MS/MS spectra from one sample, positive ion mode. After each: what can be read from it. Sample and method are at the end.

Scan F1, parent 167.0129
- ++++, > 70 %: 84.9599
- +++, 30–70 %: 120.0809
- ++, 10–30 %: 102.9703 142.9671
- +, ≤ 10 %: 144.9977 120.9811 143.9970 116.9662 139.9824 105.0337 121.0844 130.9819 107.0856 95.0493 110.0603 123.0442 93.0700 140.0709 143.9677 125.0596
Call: Reads as calcium adduct ion (CaC5H7N2O2+). (p = 0.86). Elutes at 0.5 min.

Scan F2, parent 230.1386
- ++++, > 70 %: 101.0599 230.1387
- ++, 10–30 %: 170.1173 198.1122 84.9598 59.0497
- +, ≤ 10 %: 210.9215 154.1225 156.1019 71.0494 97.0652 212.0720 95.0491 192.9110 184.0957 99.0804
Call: Likely formula C11H19NO4 ([M+H]+, ion C11H20NO4+). (p = 0.73). Elutes at 0.5 min.
Peaks:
  m/z 230.1387 C11H20NO4+ (precursor)
  m/z 198.1122 C10H16NO3+
  m/z 170.1173 C9H16NO2+
  m/z 156.1019 C8H14NO2+
  m/z 154.1225 C9H16NO+
  m/z 101.0599 C5H9O2+
  m/z 99.0804 C6H11O+
  m/z 97.0652 C6H9O+
  m/z 95.0491 C6H7O+
  m/z 71.0494 C4H7O+
  m/z 59.0497 C3H7O+

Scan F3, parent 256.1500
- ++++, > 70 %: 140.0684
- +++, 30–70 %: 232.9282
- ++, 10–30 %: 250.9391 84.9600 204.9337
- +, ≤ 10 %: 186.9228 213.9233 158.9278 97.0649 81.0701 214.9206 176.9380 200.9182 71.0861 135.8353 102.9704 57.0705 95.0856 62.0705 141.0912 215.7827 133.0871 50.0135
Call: Small ions: 81.0701 C6H9+, 71.0861 C5H11+. Elutes at 0.5 min.

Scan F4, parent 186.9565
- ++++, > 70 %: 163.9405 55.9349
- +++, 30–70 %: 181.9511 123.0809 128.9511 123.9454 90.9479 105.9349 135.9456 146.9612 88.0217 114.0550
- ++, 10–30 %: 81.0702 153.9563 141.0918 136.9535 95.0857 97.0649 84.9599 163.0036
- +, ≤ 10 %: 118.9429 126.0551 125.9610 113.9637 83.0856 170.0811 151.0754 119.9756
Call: Reads as inorganic or metal-containing ion. (p = 0.80). Elutes at 0.5 min.

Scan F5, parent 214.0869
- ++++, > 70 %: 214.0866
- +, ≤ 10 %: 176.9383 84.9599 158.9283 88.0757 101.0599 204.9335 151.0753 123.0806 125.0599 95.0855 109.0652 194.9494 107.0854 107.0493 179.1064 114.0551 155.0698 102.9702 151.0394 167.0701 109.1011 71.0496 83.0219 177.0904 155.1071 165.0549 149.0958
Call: Small ions: 88.0757 C4H10NO+. Elutes at 0.5 min.

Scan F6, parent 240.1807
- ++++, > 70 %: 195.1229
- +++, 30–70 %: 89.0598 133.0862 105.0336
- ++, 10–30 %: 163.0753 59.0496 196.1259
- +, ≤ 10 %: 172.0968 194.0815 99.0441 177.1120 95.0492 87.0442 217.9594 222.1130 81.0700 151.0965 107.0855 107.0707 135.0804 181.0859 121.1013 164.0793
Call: Likely formula C10H22O5 ([M+NH4]+, ion C10H26NO5+). (p = 0.71). Elutes at 0.5 min.
Structure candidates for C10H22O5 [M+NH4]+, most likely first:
  3,6,9,12-Tetraoxatetradecan-1-ol, CCOCCOCCOCCOCCO: 16%
  not listed: 84%
Peaks:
  m/z 195.1229 C8H19O5+
  m/z 177.1120 C8H17O4+
  m/z 99.0441 C5H7O2+
  m/z 95.0492 C6H7O+
  m/z 89.0598 C4H9O2+
  m/z 59.0496 C3H7O+

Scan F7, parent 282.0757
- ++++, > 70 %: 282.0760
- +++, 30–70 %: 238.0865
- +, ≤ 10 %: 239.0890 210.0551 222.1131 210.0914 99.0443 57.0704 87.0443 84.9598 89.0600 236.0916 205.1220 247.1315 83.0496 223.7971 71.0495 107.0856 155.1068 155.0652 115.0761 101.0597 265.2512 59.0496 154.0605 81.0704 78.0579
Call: Likely formula C16H11NO4 ([M+H]+, ion C16H12NO4+). (p = 0.78). Elutes at 0.6 min.
Peaks:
  m/z 282.0760 C16H12NO4+ (precursor)
  m/z 238.0865 C15H12NO2+
  m/z 210.0914 C14H12NO+
  m/z 210.0551 C13H8NO2+

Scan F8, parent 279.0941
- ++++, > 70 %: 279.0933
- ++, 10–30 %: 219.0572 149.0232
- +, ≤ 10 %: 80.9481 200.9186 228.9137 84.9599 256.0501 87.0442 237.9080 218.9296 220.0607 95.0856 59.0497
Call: Composition C18H16OP+; not identified further. A better scan would help confirm this. Elutes at 0.6 min.

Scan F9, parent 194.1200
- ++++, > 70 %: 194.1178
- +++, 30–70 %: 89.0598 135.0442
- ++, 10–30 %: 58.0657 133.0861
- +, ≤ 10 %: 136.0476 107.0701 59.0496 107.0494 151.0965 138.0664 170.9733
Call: Likely formula C11H15NO2 ([M+H]+, ion C11H16NO2+). (p = 0.81). Elutes at 0.6 min.
Structure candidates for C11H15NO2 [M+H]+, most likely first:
  Butyl 4-aminobenzoate, CCCCOC(=O)c1ccc(N)cc1: 20%
  pentyl pyridine-4-carboxylate, CCCCCOC(=O)c1ccncc1: 4%
  not listed: 76%
Peaks:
  m/z 194.1178 C11H16NO2+ (precursor)
  m/z 135.0442 C8H7O2+
  m/z 59.0496 C3H7O+
  m/z 58.0657 C3H8N+

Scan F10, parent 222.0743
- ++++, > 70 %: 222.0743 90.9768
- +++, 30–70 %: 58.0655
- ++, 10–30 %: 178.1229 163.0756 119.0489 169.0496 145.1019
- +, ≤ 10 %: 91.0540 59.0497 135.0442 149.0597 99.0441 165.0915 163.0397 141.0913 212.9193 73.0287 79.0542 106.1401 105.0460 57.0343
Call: Ion formula probably C9H13NNaO4+. A better scan would help confirm this. Elutes at 0.6 min.

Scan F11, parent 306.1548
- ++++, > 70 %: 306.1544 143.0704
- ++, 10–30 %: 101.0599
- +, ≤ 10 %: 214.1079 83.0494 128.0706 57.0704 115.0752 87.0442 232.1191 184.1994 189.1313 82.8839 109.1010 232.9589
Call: Ranked ion formulas (unconfirmed): C13H24NO7+, score 0.76. Assuming C13H24NO7+: main product ions: 232.1191 C10H18NO5+, 214.1079 C10H16NO4+, 143.0704 C7H11O3+, 115.0752 C6H11O2+, 109.1010 C8H13+, 101.0599 C5H9O2+, 87.0442 C4H7O2+, 83.0494 C5H7O+, 57.0704 C4H9+. Elutes at 0.6 min.

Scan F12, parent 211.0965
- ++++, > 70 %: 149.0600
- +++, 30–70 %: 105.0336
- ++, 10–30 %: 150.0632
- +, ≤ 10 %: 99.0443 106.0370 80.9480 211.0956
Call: [M+H]+ of C11H14O4; a weak lead is 2-(2-Hydroxyethoxy)ethyl benzoate, O=C(OCCOCCO)c1ccccc1 or something close to it. Class: Benzene and substituted derivatives. (p = 0.52). Elutes at 0.6 min.
Structure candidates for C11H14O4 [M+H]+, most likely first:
  2-(2-Hydroxyethoxy)ethyl benzoate, O=C(OCCOCCO)c1ccccc1: 44%
  not listed: 56%
Peaks:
  m/z 211.0956 C11H15O4+ (precursor)
  m/z 149.0600 C9H9O2+
  m/z 105.0336 C7H5O+

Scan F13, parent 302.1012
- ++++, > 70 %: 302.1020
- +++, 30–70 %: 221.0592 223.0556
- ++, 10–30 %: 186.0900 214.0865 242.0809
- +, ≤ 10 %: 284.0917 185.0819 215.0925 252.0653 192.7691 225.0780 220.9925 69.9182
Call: Ion formula probably C16H16NO5+. (p = 0.69). Elutes at 0.6 min.
Peaks:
  m/z 302.1020 C16H16NO5+ (precursor)
  m/z 284.0917 C16H14NO4+
  m/z 252.0653 C15H10NO3+
  m/z 242.0809 C14H12NO3+
  m/z 221.0592 C15H9O2+
  m/z 214.0865 C13H12NO2+

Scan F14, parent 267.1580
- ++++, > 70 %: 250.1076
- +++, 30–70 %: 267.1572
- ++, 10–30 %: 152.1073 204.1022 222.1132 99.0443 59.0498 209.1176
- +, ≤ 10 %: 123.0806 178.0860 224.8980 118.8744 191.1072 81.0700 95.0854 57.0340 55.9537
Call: Ion formula probably C15H23O4+. A better scan would help confirm this. Much of the strong signal is not assigned to this ion. Elutes at 0.7 min.

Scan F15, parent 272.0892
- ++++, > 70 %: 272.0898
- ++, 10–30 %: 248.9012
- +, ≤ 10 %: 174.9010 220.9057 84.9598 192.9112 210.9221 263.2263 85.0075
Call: Reads as inorganic or metal-containing ion. (p = 0.80). Elutes at 0.7 min.

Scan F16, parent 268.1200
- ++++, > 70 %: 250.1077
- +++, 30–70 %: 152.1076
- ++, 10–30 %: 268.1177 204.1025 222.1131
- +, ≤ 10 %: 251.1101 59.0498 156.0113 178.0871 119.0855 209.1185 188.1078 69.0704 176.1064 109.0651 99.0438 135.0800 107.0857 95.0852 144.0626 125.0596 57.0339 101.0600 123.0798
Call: Likely formula C13H17NO5 ([M+H]+, ion C13H18NO5+). (p = 0.87). Elutes at 0.7 min.
Peaks:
  m/z 268.1177 C13H18NO5+ (precursor)
  m/z 250.1077 C13H16NO4+
  m/z 222.1131 C12H16NO3+
  m/z 209.1185 C12H17O3+
  m/z 204.1025 C12H14NO2+
  m/z 188.1078 C12H14NO+
  m/z 178.0871 C10H12NO2+
  m/z 176.1064 C11H14NO+
  m/z 152.1076 C9H14NO+
  m/z 135.0800 C9H11O+
  m/z 119.0855 C9H11+
  m/z 109.0651 C7H9O+
  m/z 107.0857 C8H11+
  m/z 99.0438 C5H7O2+
  m/z 69.0704 C5H9+
  m/z 59.0498 C3H7O+

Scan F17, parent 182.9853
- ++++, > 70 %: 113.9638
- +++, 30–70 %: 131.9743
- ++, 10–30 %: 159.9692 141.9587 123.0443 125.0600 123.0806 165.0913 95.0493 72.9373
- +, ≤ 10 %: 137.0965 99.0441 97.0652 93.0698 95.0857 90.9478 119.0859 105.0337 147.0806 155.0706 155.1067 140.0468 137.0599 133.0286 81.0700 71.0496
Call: Reads as iron adduct ion (FeC5H7N2O2+). A better scan would help confirm this. (p = 0.92). Elutes at 0.8 min.

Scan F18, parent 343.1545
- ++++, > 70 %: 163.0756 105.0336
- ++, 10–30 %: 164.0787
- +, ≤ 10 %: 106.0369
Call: [M+H]+ of C20H22O5; best candidate, uncertain: Di(propylene glycol) dibenzoate, CC(COCC(C)OC(=O)c1ccccc1)OC(=O)c1ccccc1. Class: Benzene and substituted derivatives. (p = 0.61). Elutes at 0.8 min.
Structure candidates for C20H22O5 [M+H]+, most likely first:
  Di(propylene glycol) dibenzoate, CC(COCC(C)OC(=O)c1ccccc1)OC(=O)c1ccccc1: 61%
  2-(2-benzoyloxypropoxy)propyl benzoate, CC(COC(=O)c1ccccc1)OCC(C)OC(=O)c1ccccc1: 11%
  3-(3-benzoyloxypropoxy)propyl benzoate, O=C(OCCCOCCCOC(=O)c1ccccc1)c1ccccc1: 10%
  2-(1-benzoyloxypropan-2-yloxy)propyl benzoate, CC(COC(=O)c1ccccc1)OC(C)COC(=O)c1ccccc1: 9%
  not listed: 9%
Peaks:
  m/z 163.0756 C10H11O2+
  m/z 105.0336 C7H5O+

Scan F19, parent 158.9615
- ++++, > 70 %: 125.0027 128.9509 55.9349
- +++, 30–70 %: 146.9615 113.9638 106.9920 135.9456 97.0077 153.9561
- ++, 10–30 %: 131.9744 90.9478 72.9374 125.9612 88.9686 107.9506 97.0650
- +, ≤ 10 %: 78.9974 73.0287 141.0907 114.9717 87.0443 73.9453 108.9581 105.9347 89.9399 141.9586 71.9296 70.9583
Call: Reads as inorganic or metal-containing ion. (p = 0.80). Elutes at 0.8 min.

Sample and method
Species: Homo sapiens
Instrument: Q Exactive
Run type: standard
Method: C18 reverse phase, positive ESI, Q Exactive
Extract: ethanol-water (9:1)
Tags: SEED, untargeted metabolomics, fecal
